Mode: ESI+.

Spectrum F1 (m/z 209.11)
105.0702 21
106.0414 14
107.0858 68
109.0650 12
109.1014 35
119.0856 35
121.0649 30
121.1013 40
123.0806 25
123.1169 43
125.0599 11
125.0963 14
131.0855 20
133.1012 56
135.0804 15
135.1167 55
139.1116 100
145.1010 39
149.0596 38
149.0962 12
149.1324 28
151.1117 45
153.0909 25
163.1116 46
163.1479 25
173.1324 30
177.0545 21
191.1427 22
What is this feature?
Low-mass fragments fit 173.1324 C13H17+, 149.1324 C11H17+, 145.1010 C11H13+, 135.1167 C10H15+, 133.1012 C10H13+, 131.0855 C10H11+, 123.1169 C9H15+, 119.0856 C9H11+, 109.1014 C8H13+, 107.0858 C8H11+, 105.0702 C8H9+. Observed at 3.1 min.

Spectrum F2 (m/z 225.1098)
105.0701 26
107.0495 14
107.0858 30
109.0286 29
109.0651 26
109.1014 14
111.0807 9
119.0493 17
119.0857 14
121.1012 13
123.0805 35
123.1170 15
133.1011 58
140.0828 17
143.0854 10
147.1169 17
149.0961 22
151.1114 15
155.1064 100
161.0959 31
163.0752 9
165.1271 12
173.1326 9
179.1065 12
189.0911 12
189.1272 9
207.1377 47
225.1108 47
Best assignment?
Low-mass fragments fit 123.1170 C9H15+, 111.0807 C7H11O+, 109.1014 C8H13+. Observed at 3.1 min.

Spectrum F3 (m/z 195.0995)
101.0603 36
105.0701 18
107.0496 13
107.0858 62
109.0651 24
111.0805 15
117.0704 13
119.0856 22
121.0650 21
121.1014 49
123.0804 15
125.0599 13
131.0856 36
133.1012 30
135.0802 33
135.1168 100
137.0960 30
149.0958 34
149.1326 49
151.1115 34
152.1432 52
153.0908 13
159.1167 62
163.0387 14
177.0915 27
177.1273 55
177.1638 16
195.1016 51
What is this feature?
Low-mass fragments fit 137.0960 C9H13O+, 125.0599 C7H9O2+, 123.0804 C8H11O+, 121.0650 C8H9O+, 111.0805 C7H11O+, 101.0603 C5H9O2+. Observed at 3.1 min.

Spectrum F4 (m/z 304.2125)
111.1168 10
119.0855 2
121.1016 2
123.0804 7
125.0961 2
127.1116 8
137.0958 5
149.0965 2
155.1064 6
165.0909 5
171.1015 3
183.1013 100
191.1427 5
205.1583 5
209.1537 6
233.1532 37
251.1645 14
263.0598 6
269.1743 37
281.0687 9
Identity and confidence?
Low-mass fragments fit 111.1168 C8H15+. Observed at 3.2 min.

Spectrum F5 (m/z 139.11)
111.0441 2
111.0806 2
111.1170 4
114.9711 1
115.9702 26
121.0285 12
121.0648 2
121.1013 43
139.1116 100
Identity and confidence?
Low-mass fragments fit 111.1170 C8H15+. Observed at 3.2 min.

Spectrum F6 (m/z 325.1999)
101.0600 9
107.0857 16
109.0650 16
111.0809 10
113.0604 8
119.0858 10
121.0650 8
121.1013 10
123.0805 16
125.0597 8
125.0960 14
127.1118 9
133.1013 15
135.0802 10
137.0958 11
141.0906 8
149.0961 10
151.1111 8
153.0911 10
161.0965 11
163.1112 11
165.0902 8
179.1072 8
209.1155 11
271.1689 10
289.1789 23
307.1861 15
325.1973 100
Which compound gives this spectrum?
Low-mass fragments fit 149.0961 C10H13O+, 133.1013 C10H13+, 127.1118 C8H15O+, 125.0597 C7H9O2+, 123.0805 C8H11O+, 121.0650 C8H9O+, 119.0858 C9H11+, 113.0604 C6H9O2+, 111.0809 C7H11O+, 109.0650 C7H9O+, 107.0857 C8H11+, 101.0600 C5H9O2+. Observed at 3.2 min.

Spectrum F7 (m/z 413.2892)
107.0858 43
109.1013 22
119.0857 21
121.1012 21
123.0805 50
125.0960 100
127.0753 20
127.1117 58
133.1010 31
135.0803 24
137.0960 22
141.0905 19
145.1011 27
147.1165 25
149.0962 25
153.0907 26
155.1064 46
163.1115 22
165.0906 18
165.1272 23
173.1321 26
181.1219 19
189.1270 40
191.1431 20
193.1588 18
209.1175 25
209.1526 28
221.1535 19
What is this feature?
Low-mass fragments fit 173.1321 C13H17+, 149.0962 C10H13O+, 147.1165 C11H15+, 145.1011 C11H13+, 137.0960 C9H13O+, 133.1010 C10H13+, 123.0805 C8H11O+, 119.0857 C9H11+, 109.1013 C8H13+, 107.0858 C8H11+. Observed at 3.2 min.

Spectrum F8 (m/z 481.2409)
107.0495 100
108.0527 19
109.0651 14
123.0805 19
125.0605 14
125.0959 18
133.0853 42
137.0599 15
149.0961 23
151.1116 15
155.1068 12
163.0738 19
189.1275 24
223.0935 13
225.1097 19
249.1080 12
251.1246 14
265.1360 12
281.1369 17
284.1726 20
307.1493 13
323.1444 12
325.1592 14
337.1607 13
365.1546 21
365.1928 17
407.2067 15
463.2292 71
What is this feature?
Low-mass fragments fit 155.1068 C9H15O2+, 149.0961 C10H13O+, 125.0605 C7H9O2+, 123.0805 C8H11O+, 109.0651 C7H9O+, 107.0495 C7H7O+. Observed at 3.2 min.

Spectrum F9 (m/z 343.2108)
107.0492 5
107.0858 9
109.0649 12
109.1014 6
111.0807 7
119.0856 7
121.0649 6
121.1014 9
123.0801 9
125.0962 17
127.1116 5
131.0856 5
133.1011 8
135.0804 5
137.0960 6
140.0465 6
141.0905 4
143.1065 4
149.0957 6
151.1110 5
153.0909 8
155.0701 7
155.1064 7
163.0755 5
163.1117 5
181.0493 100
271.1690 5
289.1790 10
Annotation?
Low-mass fragments fit 163.1117 C11H15O+, 137.0960 C9H13O+, 133.1011 C10H13+, 125.0962 C8H13O+, 121.0649 C8H9O+, 119.0856 C9H11+, 111.0807 C7H11O+, 109.1014 C8H13+, 109.0649 C7H9O+, 107.0858 C8H11+. Observed at 3.2 min.

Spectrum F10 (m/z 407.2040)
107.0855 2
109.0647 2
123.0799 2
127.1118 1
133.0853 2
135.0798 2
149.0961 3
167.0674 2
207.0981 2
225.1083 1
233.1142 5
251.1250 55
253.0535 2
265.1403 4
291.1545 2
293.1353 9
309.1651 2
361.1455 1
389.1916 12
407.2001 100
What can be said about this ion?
No confident match or formula. Observed at 3.2 min.

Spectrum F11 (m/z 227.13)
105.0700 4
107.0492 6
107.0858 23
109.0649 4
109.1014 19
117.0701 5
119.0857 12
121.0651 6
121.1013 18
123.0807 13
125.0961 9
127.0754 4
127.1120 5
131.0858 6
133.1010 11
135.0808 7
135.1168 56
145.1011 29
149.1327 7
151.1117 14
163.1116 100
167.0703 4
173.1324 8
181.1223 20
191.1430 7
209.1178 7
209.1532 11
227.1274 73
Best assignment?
Low-mass fragments fit 173.1324 C13H17+, 151.1117 C10H15O+, 149.1327 C11H17+, 135.1168 C10H15+, 135.0808 C9H11O+, 133.1010 C10H13+, 121.0651 C8H9O+, 119.0857 C9H11+, 109.1014 C8H13+, 107.0858 C8H11+. Observed at 3.2 min.

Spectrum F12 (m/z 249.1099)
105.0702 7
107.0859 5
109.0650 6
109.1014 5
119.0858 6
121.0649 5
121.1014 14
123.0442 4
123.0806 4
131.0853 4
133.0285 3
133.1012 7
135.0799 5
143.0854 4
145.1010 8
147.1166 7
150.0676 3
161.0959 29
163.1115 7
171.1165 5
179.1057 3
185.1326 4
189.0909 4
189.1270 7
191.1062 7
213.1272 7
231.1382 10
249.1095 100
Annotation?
Low-mass fragments fit 171.1165 C13H15+, 147.1166 C11H15+, 133.1012 C10H13+, 123.0806 C8H11O+, 123.0442 C7H7O2+, 121.0649 C8H9O+, 119.0858 C9H11+, 109.1014 C8H13+, 109.0650 C7H9O+, 107.0859 C8H11+, 105.0702 C8H9+. Observed at 3.2 min.

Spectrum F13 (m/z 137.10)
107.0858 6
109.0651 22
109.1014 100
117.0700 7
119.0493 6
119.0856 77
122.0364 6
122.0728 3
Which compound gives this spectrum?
Not annotated. Observed at 3.3 min.

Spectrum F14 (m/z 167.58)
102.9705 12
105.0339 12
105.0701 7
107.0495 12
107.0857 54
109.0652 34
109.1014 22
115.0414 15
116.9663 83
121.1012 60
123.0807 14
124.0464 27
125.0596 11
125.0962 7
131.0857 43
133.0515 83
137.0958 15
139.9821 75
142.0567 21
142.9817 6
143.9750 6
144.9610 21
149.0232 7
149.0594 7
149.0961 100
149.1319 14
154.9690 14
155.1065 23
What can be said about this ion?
No annotation. Observed at 3.3 min.

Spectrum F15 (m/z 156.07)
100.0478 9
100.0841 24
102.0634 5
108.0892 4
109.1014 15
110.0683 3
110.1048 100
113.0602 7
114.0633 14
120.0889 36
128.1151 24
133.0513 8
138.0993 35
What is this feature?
Low-mass fragments fit 109.1014 C8H13+. Observed at 3.3 min.

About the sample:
Listed for the study as a whole: Homo sapiens, Felis catus
Mass spectrometer: qExactive
Preparation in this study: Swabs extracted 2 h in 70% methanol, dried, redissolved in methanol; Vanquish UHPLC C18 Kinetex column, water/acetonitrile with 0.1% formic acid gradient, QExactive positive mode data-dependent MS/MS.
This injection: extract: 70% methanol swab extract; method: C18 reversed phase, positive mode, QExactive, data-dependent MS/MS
Project: Fermentation Festival Samples GNPS
Accession: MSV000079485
